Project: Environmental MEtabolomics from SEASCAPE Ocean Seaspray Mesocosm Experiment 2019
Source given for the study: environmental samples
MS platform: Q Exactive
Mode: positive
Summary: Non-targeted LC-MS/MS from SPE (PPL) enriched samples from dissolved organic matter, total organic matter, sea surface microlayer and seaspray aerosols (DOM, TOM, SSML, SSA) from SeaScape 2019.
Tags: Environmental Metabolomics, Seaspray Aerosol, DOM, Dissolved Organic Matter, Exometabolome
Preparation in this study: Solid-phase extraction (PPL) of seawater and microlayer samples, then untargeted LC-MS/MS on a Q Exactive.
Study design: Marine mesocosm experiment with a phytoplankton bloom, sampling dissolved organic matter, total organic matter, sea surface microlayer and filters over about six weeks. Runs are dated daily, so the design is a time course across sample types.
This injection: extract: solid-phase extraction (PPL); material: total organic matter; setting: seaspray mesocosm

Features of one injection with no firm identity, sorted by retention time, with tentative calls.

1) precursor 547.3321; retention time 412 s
[177.1134, 3]
[134.0893, 5]
[133.0858, 48] C6H13O3+
[107.0702, 10] C4H11O3+
[90.0629, 8]
[89.0594, 100] C4H9O2+
[87.0439, 15] C4H7O2+
Annotation: Likely dodecaethylene glycol, OCCOCCOCCOCCOCCOCCOCCOCCOCCOCCOCCOCCO (C24H50O13, [M+H]+). Class: Organooxygen compounds.
Candidates for C24H50O13 [M+H]+, with the chance of each: 84% dodecaethylene glycol, OCCOCCOCCOCCOCCOCCOCCOCCOCCOCCOCCOCCO; 16% none of these

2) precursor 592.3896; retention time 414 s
[177.1119, 6] C8H17O4+
[140.1070, 5]
[133.0857, 49] C6H13O3+
[107.0698, 10] C4H11O3+
[103.0385, 11] C4H7O3+
[89.0594, 100] C4H9O2+
[87.0436, 13] C4H7O2+
Annotation: C26H58NO13+; most likely C26H54O13 as [M+NH4]+. No structure assigned.
Candidates for C26H54O13 [M+NH4]+, with the chance of each: 16% CCOCCOCCOCCOCCOCCOCCOCCOCCOCCOCCOCCOCCO; 9% OCCOCCOCCOCCOCCOCCCCOCCOCCOCCOCCOCCOCCO; 75% none of these

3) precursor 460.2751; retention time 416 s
[460.2706, 3] precursor
[177.1120, 2]
[161.0809, 5] C7H13O4+
[134.0890, 1]
[133.0859, 18] C6H13O3+
[131.0702, 1]
[118.0577, 4]
[117.0545, 100] C5H9O3+
[107.0702, 3]
[103.0388, 2]
[89.0595, 30] C4H9O2+
[87.0439, 3]
[59.0490, 8] C3H7O+
Annotation: Likely COC(=O)COCCOCCOCCOCCOCCOCCOCCOCCO (C19H38O11, [M+NH4]+).
Candidates for C19H38O11 [M+NH4]+, with the chance of each: 73% COC(=O)COCCOCCOCCOCCOCCOCCOCCOCCO; 5% O=C(O)CCOCCOCCOCCOCCOCCOCCOCCOCCO; 22% none of these

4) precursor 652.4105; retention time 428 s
[177.1120, 7] C8H17O4+
[133.0857, 59] C6H13O3+
[131.0702, 5] C6H11O3+
[107.0699, 10] C4H11O3+
[89.0594, 100] C4H9O2+
[87.0437, 15] C4H7O2+
Annotation: Likely HO-PEG14-OH, OCCOCCOCCOCCOCCOCCOCCOCCOCCOCCOCCOCCOCCOCCO (C28H58O15, [M+NH4]+). Class: Organooxygen compounds.
Candidates for C28H58O15 [M+NH4]+, with the chance of each: 86% HO-PEG14-OH, OCCOCCOCCOCCOCCOCCOCCOCCOCCOCCOCCOCCOCCOCCO; 14% none of these

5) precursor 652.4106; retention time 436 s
[177.1124, 5] C8H17O4+
[133.0860, 48] C6H13O3+
[131.0705, 3]
[107.0702, 9] C4H11O3+
[89.0595, 100] C4H9O2+
[87.0439, 14] C4H7O2+
Annotation: Likely HO-PEG14-OH, OCCOCCOCCOCCOCCOCCOCCOCCOCCOCCOCCOCCOCCOCCO (C28H58O15, [M+NH4]+).
Candidates for C28H58O15 [M+NH4]+, with the chance of each: 86% HO-PEG14-OH, OCCOCCOCCOCCOCCOCCOCCOCCOCCOCCOCCOCCOCCOCCO; 14% none of these

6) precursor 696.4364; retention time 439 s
[177.1115, 5] C8H17O4+
[133.0857, 55] C6H13O3+
[131.0695, 4]
[107.0701, 11] C4H11O3+
[89.0594, 100] C4H9O2+
[87.0437, 19] C4H7O2+
Annotation: Likely HO-PEG15-OH, OCCOCCOCCOCCOCCOCCOCCOCCOCCOCCOCCOCCOCCOCCOCCO (C30H62O16, [M+NH4]+).
Candidates for C30H62O16 [M+NH4]+, with the chance of each: 89% HO-PEG15-OH, OCCOCCOCCOCCOCCOCCOCCOCCOCCOCCOCCOCCOCCOCCOCCO; 11% none of these

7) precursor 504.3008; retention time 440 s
[177.1127, 2]
[161.0807, 5] C7H13O4+
[133.0858, 16] C6H13O3+
[131.0703, 2]
[118.0575, 2]
[117.0544, 100] C5H9O3+
[107.0699, 2]
[103.0390, 1]
[89.0594, 32] C4H9O2+
[87.0438, 7] C4H7O2+
[59.0489, 8] C3H7O+
Annotation: Likely COC(=O)COCCOCCOCCOCCOCCOCCOCCOCCOCCO (C21H42O12, [M+NH4]+). Class: Carboxylic acids and derivatives.
Candidates for C21H42O12 [M+NH4]+, with the chance of each: 79% COC(=O)COCCOCCOCCOCCOCCOCCOCCOCCOCCO; 21% none of these

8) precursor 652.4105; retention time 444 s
[177.1128, 4] C8H17O4+
[133.0858, 53] C6H13O3+
[131.0704, 4]
[107.0703, 8] C4H11O3+
[89.0594, 100] C4H9O2+
[87.0438, 15] C4H7O2+
Annotation: Likely HO-PEG14-OH, OCCOCCOCCOCCOCCOCCOCCOCCOCCOCCOCCOCCOCCOCCO (C28H58O15, [M+NH4]+). Class: Organooxygen compounds.
Candidates for C28H58O15 [M+NH4]+, with the chance of each: 86% HO-PEG14-OH, OCCOCCOCCOCCOCCOCCOCCOCCOCCOCCOCCOCCOCCOCCO; 14% none of these

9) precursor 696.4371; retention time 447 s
[177.1128, 6] C8H17O4+
[133.0859, 52] C6H13O3+
[131.0708, 3]
[107.0700, 11] C4H11O3+
[89.0595, 100] C4H9O2+
[87.0439, 18] C4H7O2+
Annotation: Likely HO-PEG15-OH, OCCOCCOCCOCCOCCOCCOCCOCCOCCOCCOCCOCCOCCOCCOCCO (C30H62O16, [M+NH4]+). Class: Organooxygen compounds.
Candidates for C30H62O16 [M+NH4]+, with the chance of each: 89% HO-PEG15-OH, OCCOCCOCCOCCOCCOCCOCCOCCOCCOCCOCCOCCOCCOCCOCCO; 11% none of these

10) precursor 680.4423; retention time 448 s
[184.0739, 4]
[177.1112, 4] C8H17O4+
[133.0858, 56] C6H13O3+
[131.0702, 5] C6H11O3+
[107.0704, 9] C4H11O3+
[103.0386, 12] C4H7O3+
[89.0595, 100] C4H9O2+
[87.0438, 19] C4H7O2+
Annotation: C30H66NO15+; most likely C30H62O15 as [M+NH4]+. No structure assigned. Class: Organooxygen compounds.
Candidates for C30H62O15 [M+NH4]+, with the chance of each: 43% CCOCCOCCOCCOCCOCCOCCOCCOCCOCCOCCOCCOCCOCCOCCO; 17% OCCOCCOCCOCCOCCOCCOCCCCOCCOCCOCCOCCOCCOCCOCCO; 40% none of these

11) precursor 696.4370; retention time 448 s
[177.1109, 5]
[133.0857, 54] C6H13O3+
[131.0697, 5] C6H11O3+
[117.0902, 3]
[107.0699, 10] C4H11O3+
[89.0594, 100] C4H9O2+
[87.0438, 19] C4H7O2+
Annotation: Likely HO-PEG15-OH, OCCOCCOCCOCCOCCOCCOCCOCCOCCOCCOCCOCCOCCOCCOCCO (C30H62O16, [M+NH4]+). Class: Organooxygen compounds.
Candidates for C30H62O16 [M+NH4]+, with the chance of each: 89% HO-PEG15-OH, OCCOCCOCCOCCOCCOCCOCCOCCOCCOCCOCCOCCOCCOCCOCCO; 11% none of these

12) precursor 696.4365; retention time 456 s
[177.1126, 5] C8H17O4+
[133.0857, 54] C6H13O3+
[107.0697, 8] C4H11O3+
[89.0594, 100] C4H9O2+
[87.0437, 18] C4H7O2+
Annotation: Likely HO-PEG15-OH, OCCOCCOCCOCCOCCOCCOCCOCCOCCOCCOCCOCCOCCOCCOCCO (C30H62O16, [M+NH4]+). Class: Organooxygen compounds.
Candidates for C30H62O16 [M+NH4]+, with the chance of each: 89% HO-PEG15-OH, OCCOCCOCCOCCOCCOCCOCCOCCOCCOCCOCCOCCOCCOCCOCCO; 11% none of these

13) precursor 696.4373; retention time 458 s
[177.1126, 5] C8H17O4+
[133.0857, 56] C6H13O3+
[131.0708, 3]
[107.0698, 9] C4H11O3+
[89.0594, 100] C4H9O2+
[87.0437, 14] C4H7O2+
Annotation: Likely HO-PEG15-OH, OCCOCCOCCOCCOCCOCCOCCOCCOCCOCCOCCOCCOCCOCCOCCO (C30H62O16, [M+NH4]+). Class: Organooxygen compounds.
Candidates for C30H62O16 [M+NH4]+, with the chance of each: 89% HO-PEG15-OH, OCCOCCOCCOCCOCCOCCOCCOCCOCCOCCOCCOCCOCCOCCOCCO; 11% none of these

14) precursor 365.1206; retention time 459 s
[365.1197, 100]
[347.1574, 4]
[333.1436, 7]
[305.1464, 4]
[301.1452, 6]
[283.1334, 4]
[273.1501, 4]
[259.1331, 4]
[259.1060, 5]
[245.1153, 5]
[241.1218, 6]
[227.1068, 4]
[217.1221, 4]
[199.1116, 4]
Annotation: Ion formula C16H22NaO8+; adduct and structure open. This ion alone may not settle the call.

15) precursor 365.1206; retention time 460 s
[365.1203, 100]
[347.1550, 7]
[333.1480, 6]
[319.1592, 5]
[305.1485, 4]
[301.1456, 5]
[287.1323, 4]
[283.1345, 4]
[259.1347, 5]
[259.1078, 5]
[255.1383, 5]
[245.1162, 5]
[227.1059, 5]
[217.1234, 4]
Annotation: Ion formula probably C16H22NaO8+. This scan alone may not settle the call.

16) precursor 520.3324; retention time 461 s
[295.1183, 3]
[193.0497, 3]
[149.0229, 2]
[133.0859, 11] C6H13O3+
[131.0702, 9] C6H11O3+
[117.0910, 3]
[113.0595, 25] C6H9O2+
[95.0488, 3]
[89.0595, 24] C4H9O2+
[87.0438, 100] C4H7O2+
[73.0643, 2]
[73.0282, 4] C3H5O2+
[69.0331, 2]
[59.0485, 2]
Annotation: [M+NH4]+ of C22H46O12; best candidate, uncertain: undecaethylene glycol, OCCOCCOCCOCCOCCOCCOCCOCCOCCOCCOCCO.
Candidates for C22H46O12 [M+NH4]+, with the chance of each: 70% undecaethylene glycol, OCCOCCOCCOCCOCCOCCOCCOCCOCCOCCOCCO; 30% none of these

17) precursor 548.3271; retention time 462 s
[322.2483, 3]
[209.1651, 3]
[161.0809, 5] C7H13O4+
[133.0859, 18] C6H13O3+
[131.0701, 2]
[118.0574, 3]
[117.0545, 100] C5H9O3+
[114.0911, 3]
[113.0595, 2]
[107.0701, 3]
[103.0386, 2]
[89.0595, 32] C4H9O2+
[87.0439, 11] C4H7O2+
[59.0489, 10] C3H7O+
Annotation: Likely COC(=O)COCCOCCOCCOCCOCCOCCOCCOCCOCCOCCO (C23H46O13, [M+NH4]+).
Candidates for C23H46O13 [M+NH4]+, with the chance of each: 72% COC(=O)COCCOCCOCCOCCOCCOCCOCCOCCOCCOCCO; 4% O=C(O)CCOCCOCCOCCOCCOCCOCCOCCOCCOCCOCCO; 24% none of these

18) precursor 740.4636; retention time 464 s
[177.1119, 5] C8H17O4+
[133.0858, 48] C6H13O3+
[107.0703, 8] C4H11O3+
[89.0595, 100] C4H9O2+
[87.0438, 16] C4H7O2+
Annotation: Likely HO-PEG16-OH, OCCOCCOCCOCCOCCOCCOCCOCCOCCOCCOCCOCCOCCOCCOCCOCCO (C32H66O17, [M+NH4]+). Class: Organooxygen compounds.
Candidates for C32H66O17 [M+NH4]+, with the chance of each: 84% HO-PEG16-OH, OCCOCCOCCOCCOCCOCCOCCOCCOCCOCCOCCOCCOCCOCCOCCOCCO; 16% none of these

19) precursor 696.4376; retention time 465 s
[543.9139, 4]
[508.6061, 3]
[498.5034, 4]
[470.8793, 3]
[454.1773, 4]
[177.1110, 4]
[133.0858, 47] C6H13O3+
[131.0705, 6] C6H11O3+
[117.8860, 4]
[110.0310, 3]
[107.0706, 12] C4H11O3+
[89.0594, 100] C4H9O2+
[87.0437, 19] C4H7O2+
[74.0239, 4]
Annotation: Likely HO-PEG15-OH, OCCOCCOCCOCCOCCOCCOCCOCCOCCOCCOCCOCCOCCOCCOCCO (C30H62O16, [M+NH4]+). Class: Organooxygen compounds.
Candidates for C30H62O16 [M+NH4]+, with the chance of each: 87% HO-PEG15-OH, OCCOCCOCCOCCOCCOCCOCCOCCOCCOCCOCCOCCOCCOCCOCCO; 13% none of these

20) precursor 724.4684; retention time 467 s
[177.1124, 4] C8H17O4+
[133.0858, 54] C6H13O3+
[131.0706, 4]
[117.0909, 3]
[107.0698, 9] C4H11O3+
[103.0388, 6] C4H7O3+
[90.0628, 3]
[89.0595, 100] C4H9O2+
[87.0438, 18] C4H7O2+
[73.0645, 3]
Annotation: Ion formula probably C32H70NO16+.
Candidates for C32H66O16 [M+NH4]+, with the chance of each: 11% OCCOCCOCCOCCOCCOCCOCCOCCCCOCCOCCOCCOCCOCCOCCOCCO (in silico); 4% CCOCCOCCOCCOCCOCCOCCOCCOCCOCCOCCOCCOCCOCCOCCOCCO; 85% none of these

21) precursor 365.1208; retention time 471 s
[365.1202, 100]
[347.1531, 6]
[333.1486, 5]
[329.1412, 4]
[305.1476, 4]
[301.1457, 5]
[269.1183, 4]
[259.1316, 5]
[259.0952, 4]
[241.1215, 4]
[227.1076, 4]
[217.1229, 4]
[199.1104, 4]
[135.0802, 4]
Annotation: Ion formula C16H22NaO8+; adduct and structure open. This ion alone may not settle the call.

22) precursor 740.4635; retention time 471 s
[177.1107, 4]
[133.0857, 54] C6H13O3+
[131.0697, 6] C6H11O3+
[107.0703, 10] C4H11O3+
[89.0594, 100] C4H9O2+
[87.0437, 22] C4H7O2+
Annotation: Likely HO-PEG16-OH, OCCOCCOCCOCCOCCOCCOCCOCCOCCOCCOCCOCCOCCOCCOCCOCCO (C32H66O17, [M+NH4]+).
Candidates for C32H66O17 [M+NH4]+, with the chance of each: 84% HO-PEG16-OH, OCCOCCOCCOCCOCCOCCOCCOCCOCCOCCOCCOCCOCCOCCOCCOCCO; 16% none of these

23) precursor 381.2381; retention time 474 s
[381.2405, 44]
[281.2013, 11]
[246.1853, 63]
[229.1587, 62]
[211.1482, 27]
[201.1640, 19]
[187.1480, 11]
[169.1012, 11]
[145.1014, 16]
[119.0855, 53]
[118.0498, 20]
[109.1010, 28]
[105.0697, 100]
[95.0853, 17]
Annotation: Candidate ion formulas, none certain: C20H33N2O5+, score 0.71. If right, neutral C20H32N2O5, [M+H]+. Assuming C20H33N2O5+: assigned ions: 281.2013 C19H25N2+, 246.1853 C16H24NO+, 229.1587 C16H21O+, 201.1640 C15H21+, 187.1480 C14H19+, 169.1012 C13H13+, 145.1014 C11H13+, 119.0855 C9H11+, 118.0498 C4H8NO3+, 109.1010 C8H13+, 105.0697 C8H9+, 95.0853 C7H11+. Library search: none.

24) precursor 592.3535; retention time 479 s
[166.1217, 5] C10H16NO+
[161.0810, 5] C7H13O4+
[140.1066, 9]
[133.0857, 22] C6H13O3+
[117.0543, 100] C5H9O3+
[113.0601, 3]
[107.0706, 4]
[103.0759, 3]
[103.0389, 5] C4H7O3+
[89.0593, 35] C4H9O2+
[87.0438, 14] C4H7O2+
[73.0286, 4] C3H5O2+
[59.0488, 10] C3H7O+
Annotation: Likely COC(=O)COCCOCCOCCOCCOCCOCCOCCOCCOCCOCCOCCO (C25H50O14, [M+NH4]+). Class: Carboxylic acids and derivatives.
Candidates for C25H50O14 [M+NH4]+, with the chance of each: 72% COC(=O)COCCOCCOCCOCCOCCOCCOCCOCCOCCOCCOCCO; 28% none of these

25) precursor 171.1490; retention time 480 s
[171.1490, 100] precursor
[156.0931, 4]
[143.0852, 4]
[129.0696, 1]
[128.0617, 2]
[115.0541, 1]
[113.0230, 7]
[89.0706, 43] C3H9N2O+ (loss of C6H10)
[85.0281, 1]
[83.0852, 7] C6H11+ (loss of C3H8N2O)
[72.0441, 19] C3H6NO+ (loss of C6H13N)
Annotation: C9H19N2O+; most likely C9H18N2O as [M+H]+. No structure assigned.
Candidates for C9H18N2O [M+H]+, with the chance of each: 27% 3-Cyclohexyl-1,1-dimethylurea, CN(C)C(=O)NC1CCCCC1; 73% none of these

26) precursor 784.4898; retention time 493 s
[177.1126, 5] C8H17O4+
[133.0859, 50] C6H13O3+
[131.0711, 5] C6H11O3+
[107.0708, 9] C4H11O3+
[89.0595, 100] C4H9O2+
[87.0438, 22] C4H7O2+
Annotation: Likely HO-PEG17-OH, OCCOCCOCCOCCOCCOCCOCCOCCOCCOCCOCCOCCOCCOCCOCCOCCOCCO (C34H70O18, [M+NH4]+). Class: Organooxygen compounds.
Candidates for C34H70O18 [M+NH4]+, with the chance of each: 87% HO-PEG17-OH, OCCOCCOCCOCCOCCOCCOCCOCCOCCOCCOCCOCCOCCOCCOCCOCCOCCO; 13% none of these

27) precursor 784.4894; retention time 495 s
[177.1116, 5] C8H17O4+
[133.0859, 49] C6H13O3+
[107.0704, 7] C4H11O3+
[89.0595, 100] C4H9O2+
[87.0439, 23] C4H7O2+
Annotation: Likely HO-PEG17-OH, OCCOCCOCCOCCOCCOCCOCCOCCOCCOCCOCCOCCOCCOCCOCCOCCOCCO (C34H70O18, [M+NH4]+). Class: Organooxygen compounds.
Candidates for C34H70O18 [M+NH4]+, with the chance of each: 87% HO-PEG17-OH, OCCOCCOCCOCCOCCOCCOCCOCCOCCOCCOCCOCCOCCOCCOCCOCCOCCO; 13% none of these

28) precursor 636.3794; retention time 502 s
[161.0804, 4] C7H13O4+
[133.0859, 17] C6H13O3+
[131.0698, 2]
[117.0545, 100] C5H9O3+
[107.0702, 3]
[103.0749, 1]
[103.0386, 3]
[89.0595, 32] C4H9O2+
[87.0439, 9] C4H7O2+
[73.0643, 1]
[59.0489, 10] C3H7O+
Annotation: Likely COC(=O)COCCOCCOCCOCCOCCOCCOCCOCCOCCOCCOCCOCCO (C27H54O15, [M+NH4]+).
Candidates for C27H54O15 [M+NH4]+, with the chance of each: 74% COC(=O)COCCOCCOCCOCCOCCOCCOCCOCCOCCOCCOCCOCCO; 6% O=C(O)CCOCCOCCOCCOCCOCCOCCOCCOCCOCCOCCOCCOCCO; 20% none of these

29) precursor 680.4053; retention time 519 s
[177.1114, 2]
[161.0807, 5] C7H13O4+
[133.0859, 15] C6H13O3+
[131.0694, 1]
[117.0545, 100] C5H9O3+
[107.0700, 3]
[103.0385, 2]
[89.0595, 34] C4H9O2+
[87.0438, 9] C4H7O2+
[73.0643, 2]
[59.0489, 11] C3H7O+
Annotation: [M+NH4]+ of C29H58O16; best candidate, uncertain: COC(=O)COCCOCCOCCOCCOCCOCCOCCOCCOCCOCCOCCOCCOCCO. Class: Carboxylic acids and derivatives.
Candidates for C29H58O16 [M+NH4]+, with the chance of each: 69% COC(=O)COCCOCCOCCOCCOCCOCCOCCOCCOCCOCCOCCOCCOCCO; 3% O=C(O)CCOCCOCCOCCOCCOCCOCCOCCOCCOCCOCCOCCOCCOCCO; 28% none of these
